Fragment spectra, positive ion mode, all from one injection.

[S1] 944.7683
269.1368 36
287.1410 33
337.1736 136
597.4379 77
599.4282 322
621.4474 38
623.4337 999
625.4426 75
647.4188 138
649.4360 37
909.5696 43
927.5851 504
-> Ion formula probably C61H102NO6+. Retention time: 1586 s.

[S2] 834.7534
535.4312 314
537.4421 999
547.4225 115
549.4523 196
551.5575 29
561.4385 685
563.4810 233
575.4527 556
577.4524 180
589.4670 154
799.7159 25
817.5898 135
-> Ion formula probably C52H100NO6+. This scan alone may not settle the call. Some main peaks are unassigned, so the spectrum may be mixed. Retention time: 1648 s.

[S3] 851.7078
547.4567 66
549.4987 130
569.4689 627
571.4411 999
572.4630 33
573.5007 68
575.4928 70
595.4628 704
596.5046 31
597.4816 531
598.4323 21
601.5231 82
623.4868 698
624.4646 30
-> Ion formula probably C53H96NaO6+. This scan alone may not settle the call. Retention time: 1628 s.

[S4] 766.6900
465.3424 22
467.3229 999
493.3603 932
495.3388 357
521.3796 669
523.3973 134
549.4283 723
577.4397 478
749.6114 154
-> The ion is C47H92NO6+. This scan alone may not settle the call. Some main peaks are unassigned, so the spectrum may be mixed. Retention time: 1592 s.

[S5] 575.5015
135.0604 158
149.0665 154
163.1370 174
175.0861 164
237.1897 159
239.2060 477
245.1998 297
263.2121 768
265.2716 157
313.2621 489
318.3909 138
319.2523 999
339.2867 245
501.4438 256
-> The ion is C37H67O4+. This scan alone may not settle the call. Some main peaks are unassigned, so the spectrum may be mixed. Retention time: 1637 s.

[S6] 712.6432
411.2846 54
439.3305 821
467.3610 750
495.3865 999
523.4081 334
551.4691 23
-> Ion formula probably C43H86NO6+. Some main peaks are unassigned, so the spectrum may be mixed. Retention time: 1552 s.

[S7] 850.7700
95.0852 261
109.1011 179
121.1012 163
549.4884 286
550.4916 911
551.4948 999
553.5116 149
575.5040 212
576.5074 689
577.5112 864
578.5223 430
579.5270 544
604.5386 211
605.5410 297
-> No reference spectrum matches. No confident formula. Fragments with one fitting formula: 121.1012 C9H13+, 109.1011 C8H13+, 95.0852 C7H11+. Retention time: 1656 s.

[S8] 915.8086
589.6849 128
591.4803 113
592.5891 495
593.5587 119 C37H73N2O3+
594.4913 248
615.6713 124
618.5567 178 C40H74O4+•
633.5947 125 C40H77N2O3+
784.8240 132 C54H106NO+
869.8022 100
879.7313 122
897.0453 264
897.7738 499 C57H103NO6+•
898.8097 999 C57H106N2O5+•
-> Ion formula probably C57H107N2O6+. This ion alone may not settle the call. Retention time: 1660 s.

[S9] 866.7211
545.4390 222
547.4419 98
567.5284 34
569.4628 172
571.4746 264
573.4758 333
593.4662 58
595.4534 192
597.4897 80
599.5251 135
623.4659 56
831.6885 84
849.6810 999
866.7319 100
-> Ion formula probably C55H96NO6+. This scan alone may not settle the call. Retention time: 1559 s.

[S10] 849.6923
95.0854 12 C7H11+
263.2373 13 C18H31O+
545.4561 13
547.4724 131 C35H63O4+
548.4760 13
549.4869 15
567.4388 14
569.4548 151
571.4706 22
573.4879 22 C37H65O4+
595.4698 29
599.5038 71 C39H67O4+
621.4864 91 C39H66NaO4+
849.6942 999 C53H94NaO6+ precursor
-> Ion formula probably C53H94NaO6+. Retention time: 1602 s.

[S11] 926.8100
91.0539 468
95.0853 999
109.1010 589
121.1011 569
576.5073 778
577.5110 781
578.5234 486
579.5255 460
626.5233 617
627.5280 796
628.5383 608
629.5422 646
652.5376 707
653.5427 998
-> Ion formula probably C59H106NO6+. Retention time: 1646 s.

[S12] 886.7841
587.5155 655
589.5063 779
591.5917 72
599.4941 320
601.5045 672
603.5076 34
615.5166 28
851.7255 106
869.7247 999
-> The ion is C56H104NO6+. This scan alone may not settle the call. Retention time: 1643 s.

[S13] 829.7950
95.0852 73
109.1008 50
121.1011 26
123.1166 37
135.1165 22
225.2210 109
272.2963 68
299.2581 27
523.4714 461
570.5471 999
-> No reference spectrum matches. No confident formula. Fragments with one fitting formula: 109.1008 C8H13+, 95.0852 C7H11+. Retention time: 1662 s.

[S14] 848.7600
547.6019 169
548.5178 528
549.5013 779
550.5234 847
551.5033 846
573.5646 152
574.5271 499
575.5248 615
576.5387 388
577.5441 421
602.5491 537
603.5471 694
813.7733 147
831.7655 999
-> Ion formula probably C53H100NO6+. The selected precursor is its M+2 isotope peak. Retention time: 1627 s.

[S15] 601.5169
93.0696 129 C7H9+
95.0853 528 C7H11+
97.1009 169 C7H13+
107.0854 123 C8H11+
109.1010 363 C8H13+
121.1011 278 C9H13+
123.1167 212 C9H15+
135.1168 261 C10H15+
137.1324 113 C10H17+
149.1324 160 C11H17+
163.1481 99 C12H19+
263.2369 214 C18H31O+
265.2525 154 C18H33O+
601.5192 999 C39H69O4+ precursor
-> Ion C39H69O4+, likely [M+H-H2O]+ of C39H70O5; structure open. Retention time: 1660 s.

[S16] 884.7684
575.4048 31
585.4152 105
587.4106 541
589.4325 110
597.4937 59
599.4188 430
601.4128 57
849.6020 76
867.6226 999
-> Ion formula probably C56H102NO6+. Some main peaks are unassigned, so the spectrum may be mixed. Retention time: 1619 s.

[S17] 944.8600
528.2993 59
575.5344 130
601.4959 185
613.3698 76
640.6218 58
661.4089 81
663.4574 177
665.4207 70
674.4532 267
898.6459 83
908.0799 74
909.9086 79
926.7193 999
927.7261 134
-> Ion formula probably C60H114NO6+. Some main peaks are unassigned, so the spectrum may be mixed. Retention time: 1661 s.

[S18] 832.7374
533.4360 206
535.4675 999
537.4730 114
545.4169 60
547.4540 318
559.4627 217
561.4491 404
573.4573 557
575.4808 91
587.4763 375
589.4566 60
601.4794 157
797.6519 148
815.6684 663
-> The ion is C52H98NO6+. Some main peaks are unassigned, so the spectrum may be mixed. Retention time: 1614 s.

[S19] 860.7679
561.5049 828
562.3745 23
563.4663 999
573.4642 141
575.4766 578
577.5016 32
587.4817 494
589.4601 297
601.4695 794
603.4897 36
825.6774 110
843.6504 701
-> Ion formula probably C54H102NO6+. Retention time: 1641 s.

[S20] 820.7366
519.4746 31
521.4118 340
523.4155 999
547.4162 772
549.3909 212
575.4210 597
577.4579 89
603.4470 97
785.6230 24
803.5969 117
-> The ion is C51H98NO6+. This scan alone may not settle the call. Some main peaks are unassigned, so the spectrum may be mixed. Retention time: 1632 s.

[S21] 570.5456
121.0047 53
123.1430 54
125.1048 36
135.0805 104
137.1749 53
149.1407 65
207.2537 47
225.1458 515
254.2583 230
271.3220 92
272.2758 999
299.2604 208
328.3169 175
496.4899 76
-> Ion formula probably C35H72NO4+. Some main peaks are unassigned, so the spectrum may be mixed. Retention time: 1655 s.

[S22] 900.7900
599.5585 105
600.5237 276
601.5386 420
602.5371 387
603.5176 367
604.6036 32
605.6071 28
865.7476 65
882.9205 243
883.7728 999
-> The ion is C57H104NO6+. The selected precursor is its M+2 isotope peak. Retention time: 1633 s.

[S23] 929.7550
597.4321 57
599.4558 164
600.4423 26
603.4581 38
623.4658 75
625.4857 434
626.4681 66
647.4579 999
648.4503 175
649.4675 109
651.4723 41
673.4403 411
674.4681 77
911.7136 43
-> The ion is C59H102NaO6+. This scan alone may not settle the call. Retention time: 1650 s.

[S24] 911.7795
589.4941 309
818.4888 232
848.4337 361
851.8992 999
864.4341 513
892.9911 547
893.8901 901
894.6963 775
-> Ion formula probably C57H103N2O6+. This ion alone may not settle the call. Retention time: 1612 s.

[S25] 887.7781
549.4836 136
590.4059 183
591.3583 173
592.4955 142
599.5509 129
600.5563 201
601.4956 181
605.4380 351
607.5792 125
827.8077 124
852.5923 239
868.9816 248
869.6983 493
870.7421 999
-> Ion formula probably C55H103N2O6+. This ion alone may not settle the call. Retention time: 1631 s.

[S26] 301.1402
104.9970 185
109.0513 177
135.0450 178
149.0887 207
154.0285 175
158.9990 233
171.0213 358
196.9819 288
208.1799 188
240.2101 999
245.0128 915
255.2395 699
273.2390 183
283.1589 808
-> Ion formula probably C16H22NaO4+. This scan alone may not settle the call. Retention time: 1549 s.

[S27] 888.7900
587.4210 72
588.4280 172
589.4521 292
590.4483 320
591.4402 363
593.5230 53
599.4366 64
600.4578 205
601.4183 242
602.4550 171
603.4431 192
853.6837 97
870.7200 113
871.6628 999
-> Ion formula probably C56H104NO6+. The selected precursor is its M+2 isotope peak. Retention time: 1648 s.

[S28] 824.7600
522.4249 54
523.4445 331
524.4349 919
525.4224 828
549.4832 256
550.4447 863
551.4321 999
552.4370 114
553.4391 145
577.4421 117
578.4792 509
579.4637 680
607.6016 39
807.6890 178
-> Ion formula probably C51H100NO6+. The selected precursor is its M+2 isotope peak. Retention time: 1657 s.

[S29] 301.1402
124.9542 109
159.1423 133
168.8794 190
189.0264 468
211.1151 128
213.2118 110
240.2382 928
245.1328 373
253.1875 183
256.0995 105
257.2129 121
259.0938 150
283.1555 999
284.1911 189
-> Ion formula probably C16H22NaO4+. This scan alone may not settle the call. Retention time: 1586 s.

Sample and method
Source: Homo sapiens
Instrument: LTQ Velos ETD
Study design: Plasma lipidomics (LC-MS/MS) and metabolomics of patients with undiagnosed diseases and their family members, compared with a reference population of healthy individuals. Runs include blanks and NIST plasma and pooled QC samples across batches.
Preparation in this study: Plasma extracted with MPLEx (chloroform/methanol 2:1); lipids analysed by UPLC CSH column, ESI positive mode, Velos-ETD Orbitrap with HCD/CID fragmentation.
This injection: clinical group: undiagnosed disease network participant (proband or relative); method: LC-MS/MS lipidomics, positive mode; material: blood plasma
Study: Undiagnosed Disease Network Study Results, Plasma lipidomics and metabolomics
